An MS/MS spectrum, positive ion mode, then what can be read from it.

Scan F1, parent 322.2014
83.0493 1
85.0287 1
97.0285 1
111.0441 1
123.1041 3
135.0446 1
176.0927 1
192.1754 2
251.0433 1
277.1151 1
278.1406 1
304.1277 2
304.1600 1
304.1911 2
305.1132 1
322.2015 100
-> Ion formula probably C18H28NO4+. Retention time: 43 s.
Peak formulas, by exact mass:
- 322.2015: C18H28NO4+ precursor
- 304.1911: C18H26NO3+ (H2O lost)
- 192.1754: C13H22N+
- 176.0927: C7H14NO4+
- 135.0446: C8H7O2+
- 111.0441: C6H7O2+
- 97.0285: C5H5O2+
- 85.0287: C4H5O2+
- 83.0493: C5H7O+

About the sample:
Source given for the study: environmental samples
Acquired on: Q Exactive
Study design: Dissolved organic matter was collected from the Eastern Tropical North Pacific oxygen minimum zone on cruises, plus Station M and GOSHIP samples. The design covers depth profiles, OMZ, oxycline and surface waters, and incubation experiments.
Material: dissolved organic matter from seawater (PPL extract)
Extract: solid phase extraction (PPL), methanol
Method: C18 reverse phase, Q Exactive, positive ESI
Data set: Lab ETNP 2017 and 2018
